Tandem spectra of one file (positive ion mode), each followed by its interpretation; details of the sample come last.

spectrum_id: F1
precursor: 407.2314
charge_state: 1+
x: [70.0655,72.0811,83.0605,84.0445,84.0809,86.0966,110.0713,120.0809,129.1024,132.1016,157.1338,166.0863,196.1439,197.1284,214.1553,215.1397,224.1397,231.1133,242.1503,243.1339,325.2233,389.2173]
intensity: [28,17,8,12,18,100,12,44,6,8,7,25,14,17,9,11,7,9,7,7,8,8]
ion: ["C4H8N+","C4H10N+","C4H7N2+","C4H6NO+","C5H10N+","C5H12N+","C5H8N3+","C8H10N+","C6H13N2O+","C6H14NO2+","C8H17N2O+","C9H12NO2+","C10H18N3O+","C10H17N2O2+","C10H20N3O2+","C10H19N2O3+","C11H18N3O2+","C13H15N2O2+","C11H20N3O3+","C11H19N2O4+","C16H29N4O3+ loss of C4H2O2","C20H29N4O4+ loss of H2O"]
Annotation: [M+H]+ of C20H30N4O5; a weak lead is Gln-Leu-Phe, CC(C)CC(NC(=O)C(N)CCC(N)=O)C(=O)NC(Cc1ccccc1)C(=O)O or something close to it. Class: Polypeptides. Confidence 0.52. It comes off at 2.4 min.

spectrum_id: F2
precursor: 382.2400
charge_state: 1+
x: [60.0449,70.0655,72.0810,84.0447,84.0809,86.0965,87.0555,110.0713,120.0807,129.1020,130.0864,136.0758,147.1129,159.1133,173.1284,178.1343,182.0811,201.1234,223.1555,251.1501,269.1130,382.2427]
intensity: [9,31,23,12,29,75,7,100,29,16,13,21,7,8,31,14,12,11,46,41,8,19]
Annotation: Fragments with one fitting formula: 120.0807 C8H10N+, 87.0555 C3H7N2O+, 86.0965 C5H12N+, 84.0809 C5H10N+, 84.0447 C4H6NO+, 72.0810 C4H10N+, 70.0655 C4H8N+, 60.0449 C2H6NO+. Often a marker: 120.0807 (phenylalanine immonium), 86.0965 (leucine or isoleucine immonium), 84.0809 (lysine or pipecolate immonium); isomers are possible. No formula scored well. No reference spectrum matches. It comes off at 1.7 min.

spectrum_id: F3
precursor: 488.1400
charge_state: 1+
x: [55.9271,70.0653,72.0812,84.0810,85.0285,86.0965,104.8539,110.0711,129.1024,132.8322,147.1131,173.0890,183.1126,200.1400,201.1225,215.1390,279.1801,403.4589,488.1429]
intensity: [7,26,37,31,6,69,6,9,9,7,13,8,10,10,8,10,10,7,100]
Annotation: Fragments with one fitting formula: 86.0965 C5H12N+, 85.0285 C4H5O2+, 84.0810 C5H10N+, 72.0812 C4H10N+, 70.0653 C4H8N+. Often a marker: 86.0965 (leucine or isoleucine immonium), 84.0810 (lysine or pipecolate immonium), 70.0653 (proline immonium); isomers are possible. No formula scored well. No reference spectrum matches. It comes off at 1.4 min.

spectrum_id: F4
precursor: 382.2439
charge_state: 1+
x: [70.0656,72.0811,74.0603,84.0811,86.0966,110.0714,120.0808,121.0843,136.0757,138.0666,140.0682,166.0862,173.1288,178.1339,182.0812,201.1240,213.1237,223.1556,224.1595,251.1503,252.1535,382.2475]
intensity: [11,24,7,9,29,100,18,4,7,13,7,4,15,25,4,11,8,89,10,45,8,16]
ion: ["C4H8N+","C4H10N+","C3H8NO+","C5H10N+","C5H12N+","C5H8N3+","C8H10N+",null,"C8H10NO+","C6H8N3O+",null,"C9H12NO2+","C8H17N2O2+","C10H16N3+",null,"C9H17N2O3+","C10H17N2O3+","C11H19N4O+",null,"C12H19N4O2+",null,"C18H32N5O4+ precursor"]
Annotation: [M+H]+ of C18H31N5O4; a weak lead is CCC(C)C(NC(=O)C(Cc1cnc[nH]1)NC(=O)C(N)CC(C)C)C(=O)O or something close to it. Class: Polypeptides. Confidence 0.52. It comes off at 1.3 min.

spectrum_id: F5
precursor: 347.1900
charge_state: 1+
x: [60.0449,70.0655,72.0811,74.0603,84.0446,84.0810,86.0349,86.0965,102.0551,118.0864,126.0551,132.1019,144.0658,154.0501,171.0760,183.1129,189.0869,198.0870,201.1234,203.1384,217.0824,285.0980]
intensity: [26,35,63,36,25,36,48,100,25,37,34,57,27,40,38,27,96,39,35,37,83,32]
ion: ["C2H6NO+","C4H8N+","C4H10N+","C3H8NO+","C4H6NO+","C5H10N+",null,"C5H12N+","C4H8NO2+","C5H12NO2+","C6H8NO2+","C6H14NO2+","C6H10NO3+","C7H8NO3+","C7H11N2O3+","C9H15N2O2+","C7H13N2O4+","C8H12N3O3+","C9H17N2O3+","C9H19N2O3+","C8H13N2O5+",null]
Annotation: C14H27N4O6+; most likely C14H26N4O6 as [M+H]+. No structure assigned. Confidence 0.83. It comes off at 0.9 min.

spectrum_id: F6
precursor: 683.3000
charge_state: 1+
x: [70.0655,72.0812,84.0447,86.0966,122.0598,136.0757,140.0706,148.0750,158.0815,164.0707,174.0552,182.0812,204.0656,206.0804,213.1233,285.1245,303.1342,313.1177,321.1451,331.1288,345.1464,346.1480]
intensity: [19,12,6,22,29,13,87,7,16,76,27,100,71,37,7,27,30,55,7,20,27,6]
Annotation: Fragments with one fitting formula: 86.0966 C5H12N+, 84.0447 C4H6NO+, 72.0812 C4H10N+, 70.0655 C4H8N+. Often a marker: 86.0966 (leucine or isoleucine immonium), 70.0655 (proline immonium); isomers are possible. No formula scored well. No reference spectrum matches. It comes off at 2.2 min.

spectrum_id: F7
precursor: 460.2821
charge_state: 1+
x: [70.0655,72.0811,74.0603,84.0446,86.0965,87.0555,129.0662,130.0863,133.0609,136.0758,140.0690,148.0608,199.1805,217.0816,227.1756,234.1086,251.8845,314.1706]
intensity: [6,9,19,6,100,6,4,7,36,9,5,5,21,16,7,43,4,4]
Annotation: Fragments with one fitting formula: 87.0555 C3H7N2O+, 86.0965 C5H12N+, 84.0446 C4H6NO+, 74.0603 C3H8NO+, 72.0811 C4H10N+, 70.0655 C4H8N+. Often a marker: 86.0965 (leucine or isoleucine immonium); isomers are possible. Candidate ion formulas, none certain: C25H38N3O5+ (score 0.10, explains 93%). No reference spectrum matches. It comes off at 0.8 min.

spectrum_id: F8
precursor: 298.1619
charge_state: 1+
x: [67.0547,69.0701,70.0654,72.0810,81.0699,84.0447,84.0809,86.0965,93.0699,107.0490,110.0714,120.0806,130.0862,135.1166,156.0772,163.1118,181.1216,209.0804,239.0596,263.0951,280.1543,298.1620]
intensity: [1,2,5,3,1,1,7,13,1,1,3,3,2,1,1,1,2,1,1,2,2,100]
ion: ["C5H7+","C5H9+","C4H8N+","C4H10N+","C6H9+","C4H6NO+","C5H10N+","C5H12N+","C7H9+","C7H7O+",null,"C8H10N+","C6H12NO2+","C10H15+",null,"C11H15O+","C11H17O2+",null,null,null,null,"C13H25NNaO5+ precursor"]
Annotation: C13H25NNaO5+; most likely C13H25NO5 as [M+Na]+. No structure assigned. Another ion of the same compound would help confirm this. Confidence 0.82. It comes off at 2.2 min.

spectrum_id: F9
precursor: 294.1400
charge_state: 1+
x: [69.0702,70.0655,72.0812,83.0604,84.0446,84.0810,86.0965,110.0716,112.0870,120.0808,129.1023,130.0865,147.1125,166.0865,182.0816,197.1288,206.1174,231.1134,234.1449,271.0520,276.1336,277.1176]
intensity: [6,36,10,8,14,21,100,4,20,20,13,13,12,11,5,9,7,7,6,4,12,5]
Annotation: Fragments with one fitting formula: 147.1125 C6H15N2O2+, 86.0965 C5H12N+, 84.0810 C5H10N+, 84.0446 C4H6NO+, 83.0604 C4H7N2+, 72.0812 C4H10N+, 70.0655 C4H8N+, 69.0702 C5H9+. Often a marker: 86.0965 (leucine or isoleucine immonium), 84.0810 (lysine or pipecolate immonium), 70.0655 (proline immonium); isomers are possible. No formula scored well. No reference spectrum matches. It comes off at 0.9 min.

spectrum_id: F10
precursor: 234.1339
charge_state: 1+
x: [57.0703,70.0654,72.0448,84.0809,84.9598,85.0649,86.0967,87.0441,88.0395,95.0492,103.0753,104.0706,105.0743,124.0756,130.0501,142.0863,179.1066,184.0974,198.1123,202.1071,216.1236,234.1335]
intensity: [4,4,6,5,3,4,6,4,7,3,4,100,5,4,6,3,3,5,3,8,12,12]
ion: [null,null,"C3H6NO+","C5H10N+",null,"C5H9O+","C5H12N+",null,"C3H6NO2+",null,"C5H11O2+","C4H10NO2+",null,"C7H10NO+","C5H8NO3+",null,null,"C9H14NO3+ loss of CH6O2",null,"C9H16NO4+ loss of CH4O","C10H18NO4+ loss of H2O","C10H20NO5+ precursor"]
Annotation: [M+H]+ of C10H19NO5; best candidate, uncertain: Methyl pantothenate, COC(=O)CCNC(=O)C(O)C(C)(C)CO. Class: Carboxylic acids and derivatives. Confidence 0.64. It comes off at 1.6 min.
Structure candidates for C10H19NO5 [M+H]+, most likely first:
  Methyl pantothenate, COC(=O)CCNC(=O)C(O)C(C)(C)CO: 0.64
  something else: 0.36

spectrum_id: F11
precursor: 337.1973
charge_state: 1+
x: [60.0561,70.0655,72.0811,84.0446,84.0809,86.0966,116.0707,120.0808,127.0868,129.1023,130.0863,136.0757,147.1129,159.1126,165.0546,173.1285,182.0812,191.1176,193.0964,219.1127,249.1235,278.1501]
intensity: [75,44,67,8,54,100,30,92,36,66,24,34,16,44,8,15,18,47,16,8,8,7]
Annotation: Fragments with one fitting formula: 120.0808 C8H10N+, 116.0707 C5H10NO2+, 86.0966 C5H12N+, 84.0809 C5H10N+, 84.0446 C4H6NO+, 72.0811 C4H10N+, 70.0655 C4H8N+. Often a marker: 120.0808 (phenylalanine immonium), 86.0966 (leucine or isoleucine immonium), 84.0809 (lysine or pipecolate immonium); isomers are possible. Candidate ion formulas, none certain: C14H29N2O7+ (score 0.26, explains 97%). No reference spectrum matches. It comes off at 1.0 min.

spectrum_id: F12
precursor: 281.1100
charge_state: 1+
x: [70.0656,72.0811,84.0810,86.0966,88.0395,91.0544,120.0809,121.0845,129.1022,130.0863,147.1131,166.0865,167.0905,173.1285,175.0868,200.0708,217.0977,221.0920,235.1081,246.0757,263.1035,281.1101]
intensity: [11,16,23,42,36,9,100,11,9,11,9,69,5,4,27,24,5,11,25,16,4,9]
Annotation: Fragments with one fitting formula: 120.0809 C8H10N+, 91.0544 C7H7+, 88.0395 C3H6NO2+, 86.0966 C5H12N+, 84.0810 C5H10N+, 72.0811 C4H10N+, 70.0656 C4H8N+. Often a marker: 120.0809 (phenylalanine immonium), 86.0966 (leucine or isoleucine immonium), 84.0810 (lysine or pipecolate immonium); isomers are possible. No formula scored well. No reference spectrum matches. It comes off at 1.0 min.

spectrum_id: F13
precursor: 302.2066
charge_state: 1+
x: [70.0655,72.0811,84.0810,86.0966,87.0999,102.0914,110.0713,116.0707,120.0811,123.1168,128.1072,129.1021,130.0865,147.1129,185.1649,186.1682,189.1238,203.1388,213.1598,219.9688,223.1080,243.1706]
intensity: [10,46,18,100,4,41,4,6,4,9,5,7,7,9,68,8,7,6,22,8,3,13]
ion: ["C4H8N+","C4H10N+","C5H10N+","C5H12N+",null,"C5H12NO+",null,"C5H10NO2+",null,"C9H15+","C7H14NO+","C6H13N2O+","C6H12NO2+","C6H15N2O2+","C10H21N2O+",null,"C8H17N2O3+","C9H19N2O3+ loss of C5H9NO","C11H21N2O2+ loss of C3H7NO2",null,null,"C12H23N2O3+ loss of C2H5NO"]
Annotation: Tentative composition C14H28N3O4+. Confidence 0.63. It comes off at 0.7 min.
Structure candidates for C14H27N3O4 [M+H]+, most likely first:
  Leu-Val-Ala, CC(C)CC(N)C(=O)NC(C(=O)NC(C)C(=O)O)C(C)C: 0.09
  Leu-Ala-Val, CC(C)CC(N)C(=O)NC(C)C(=O)NC(C(=O)O)C(C)C: 0.08
  Ile-Val-Ala, CCC(C)C(N)C(=O)NC(C(=O)NC(C)C(=O)O)C(C)C: 0.06
  Val-Leu-Ala, CC(C)CC(NC(=O)C(N)C(C)C)C(=O)NC(C)C(=O)O: 0.06
  Val-Ile-Ala, CCC(C)C(NC(=O)C(N)C(C)C)C(=O)NC(C)C(=O)O: 0.06
  something else: 0.65

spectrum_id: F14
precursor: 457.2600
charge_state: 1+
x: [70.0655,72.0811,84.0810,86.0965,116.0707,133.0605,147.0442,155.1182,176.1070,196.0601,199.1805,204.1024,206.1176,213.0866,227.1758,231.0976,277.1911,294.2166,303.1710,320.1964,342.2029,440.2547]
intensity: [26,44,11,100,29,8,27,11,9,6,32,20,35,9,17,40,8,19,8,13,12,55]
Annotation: Fragments with one fitting formula: 116.0707 C5H10NO2+, 86.0965 C5H12N+, 84.0810 C5H10N+, 72.0811 C4H10N+, 70.0655 C4H8N+. Often a marker: 86.0965 (leucine or isoleucine immonium), 70.0655 (proline immonium); isomers are possible. No formula scored well. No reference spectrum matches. It comes off at 1.9 min.

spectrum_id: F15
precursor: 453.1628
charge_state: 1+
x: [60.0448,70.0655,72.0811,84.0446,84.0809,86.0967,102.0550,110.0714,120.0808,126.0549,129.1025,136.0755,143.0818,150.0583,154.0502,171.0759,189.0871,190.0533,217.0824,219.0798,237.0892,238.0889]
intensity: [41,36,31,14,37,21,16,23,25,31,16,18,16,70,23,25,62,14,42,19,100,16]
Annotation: Fragments with one fitting formula: 120.0808 C8H10N+, 102.0550 C4H8NO2+, 86.0967 C5H12N+, 84.0809 C5H10N+, 84.0446 C4H6NO+, 72.0811 C4H10N+, 70.0655 C4H8N+, 60.0448 C2H6NO+. Often a marker: 120.0808 (phenylalanine immonium), 86.0967 (leucine or isoleucine immonium), 84.0809 (lysine or pipecolate immonium); isomers are possible. Candidate ion formulas, none certain: C20H29N4O4S2+ (score 0.09, explains 100%). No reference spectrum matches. It comes off at 0.5 min.

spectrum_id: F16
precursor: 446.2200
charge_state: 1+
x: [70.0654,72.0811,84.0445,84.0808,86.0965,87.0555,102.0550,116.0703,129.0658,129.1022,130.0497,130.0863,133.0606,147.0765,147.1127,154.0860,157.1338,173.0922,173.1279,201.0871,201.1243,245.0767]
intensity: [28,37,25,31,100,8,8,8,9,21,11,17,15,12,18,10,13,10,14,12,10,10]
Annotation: Fragments with one fitting formula: 130.0497 C5H8NO3+, 116.0703 C5H10NO2+, 102.0550 C4H8NO2+, 87.0555 C3H7N2O+, 86.0965 C5H12N+, 84.0808 C5H10N+, 84.0445 C4H6NO+, 72.0811 C4H10N+, 70.0654 C4H8N+. Often a marker: 86.0965 (leucine or isoleucine immonium), 84.0808 (lysine or pipecolate immonium), 84.0445 (glutamate or glutamine fragment); isomers are possible. No formula scored well. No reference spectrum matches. It comes off at 0.5 min.

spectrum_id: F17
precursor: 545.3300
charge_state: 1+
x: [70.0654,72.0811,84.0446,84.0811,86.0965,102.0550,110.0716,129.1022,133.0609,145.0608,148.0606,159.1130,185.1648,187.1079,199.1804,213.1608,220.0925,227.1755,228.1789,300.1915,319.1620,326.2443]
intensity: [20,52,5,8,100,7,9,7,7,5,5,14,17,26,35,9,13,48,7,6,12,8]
ion: ["C4H8N+","C4H10N+","C4H6NO+","C5H10N+","C5H12N+","C4H8NO2+","C5H8N3+","C6H13N2O+","C4H9N2O3+","C5H9N2O3+","C5H10NO4+","C7H15N2O2+","C10H21N2O+","C8H15N2O3+","C11H23N2O+","C11H21N2O2+","C7H14N3O5+","C12H23N2O2+",null,"C14H26N3O4+","C12H23N4O6+","C17H32N3O3+"]
Annotation: Tentative composition C24H45N6O8+. Confidence 0.69. It comes off at 1.9 min.

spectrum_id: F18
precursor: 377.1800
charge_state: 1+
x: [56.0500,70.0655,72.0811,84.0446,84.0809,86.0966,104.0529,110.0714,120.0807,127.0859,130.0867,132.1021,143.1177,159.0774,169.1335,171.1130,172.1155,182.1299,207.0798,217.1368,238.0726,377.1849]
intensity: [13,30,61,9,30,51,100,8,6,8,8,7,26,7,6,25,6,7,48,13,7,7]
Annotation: Fragments with one fitting formula: 120.0807 C8H10N+, 86.0966 C5H12N+, 84.0809 C5H10N+, 84.0446 C4H6NO+, 72.0811 C4H10N+, 70.0655 C4H8N+, 56.0500 C3H6N+. Often a marker: 86.0966 (leucine or isoleucine immonium), 84.0809 (lysine or pipecolate immonium), 70.0655 (proline immonium); isomers are possible. No formula scored well. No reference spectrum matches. It comes off at 0.8 min.

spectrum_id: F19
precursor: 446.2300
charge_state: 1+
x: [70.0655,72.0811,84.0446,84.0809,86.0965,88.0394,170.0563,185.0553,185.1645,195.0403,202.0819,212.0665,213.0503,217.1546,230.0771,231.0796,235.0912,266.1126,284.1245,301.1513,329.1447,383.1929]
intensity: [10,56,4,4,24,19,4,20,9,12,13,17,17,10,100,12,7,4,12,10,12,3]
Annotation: Fragments with one fitting formula: 88.0394 C3H6NO2+, 86.0965 C5H12N+, 72.0811 C4H10N+, 70.0655 C4H8N+. Often a marker: 86.0965 (leucine or isoleucine immonium); isomers are possible. No formula scored well. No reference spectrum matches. It comes off at 0.9 min.

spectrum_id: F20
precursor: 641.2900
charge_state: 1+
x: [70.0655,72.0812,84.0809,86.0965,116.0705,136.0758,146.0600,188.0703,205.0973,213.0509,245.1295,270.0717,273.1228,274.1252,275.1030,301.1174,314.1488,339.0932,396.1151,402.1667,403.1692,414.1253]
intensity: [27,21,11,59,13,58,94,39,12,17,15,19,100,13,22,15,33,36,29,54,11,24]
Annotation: Fragments with one fitting formula: 116.0705 C5H10NO2+, 86.0965 C5H12N+, 84.0809 C5H10N+, 72.0812 C4H10N+, 70.0655 C4H8N+. Often a marker: 86.0965 (leucine or isoleucine immonium), 70.0655 (proline immonium); isomers are possible. No formula scored well. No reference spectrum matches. It comes off at 2.0 min.

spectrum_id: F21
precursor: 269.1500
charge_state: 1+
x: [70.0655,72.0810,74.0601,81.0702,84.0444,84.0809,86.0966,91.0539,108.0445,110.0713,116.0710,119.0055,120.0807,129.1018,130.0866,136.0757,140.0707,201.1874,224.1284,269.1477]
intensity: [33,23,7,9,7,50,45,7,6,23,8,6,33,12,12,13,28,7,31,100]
ion: ["C4H8N+","C4H10N+","C3H8NO+","C6H9+","C4H6NO+","C5H10N+","C5H12N+","C7H7+","C6H6NO+",null,"C5H10NO2+",null,"C8H10N+","C6H13N2O+","C6H12NO2+","C8H10NO+","C7H10NO2+",null,"C12H18NO3+ loss of CH3NO","C13H21N2O4+ precursor"]
Annotation: Tentative composition C13H21N2O4+. Another ion of the same compound would help confirm this. Confidence 0.72. It comes off at 0.9 min.

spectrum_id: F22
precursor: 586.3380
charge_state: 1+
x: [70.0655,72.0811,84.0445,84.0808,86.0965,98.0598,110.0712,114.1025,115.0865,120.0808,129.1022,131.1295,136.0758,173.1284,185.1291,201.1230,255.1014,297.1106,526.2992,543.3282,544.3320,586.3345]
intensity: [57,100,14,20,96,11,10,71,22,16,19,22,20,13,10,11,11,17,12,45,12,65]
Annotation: Fragments with one fitting formula: 131.1295 C5H15N4+, 120.0808 C8H10N+, 115.0865 C5H11N2O+, 86.0965 C5H12N+, 84.0808 C5H10N+, 84.0445 C4H6NO+, 72.0811 C4H10N+, 70.0655 C4H8N+. Often a marker: 120.0808 (phenylalanine immonium), 86.0965 (leucine or isoleucine immonium), 84.0808 (lysine or pipecolate immonium); isomers are possible. No formula scored well. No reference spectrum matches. It comes off at 2.3 min.

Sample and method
Organism or sample type: Mus musculus
Mass spectrometer: Q Exactive
Preparation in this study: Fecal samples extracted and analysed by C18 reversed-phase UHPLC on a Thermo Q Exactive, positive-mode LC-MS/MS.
Sample metadata: strain: C57BL/6N; treatment: sleep disruption; method: C18 RP UHPLC, Q Exactive, positive mode; medium: regular chow diet; material: feces; latitude and longitude as deposited: 42.06 N, 87.67 W; time: day 2 of sleep disruption
Dataset: ONR MouseStudy
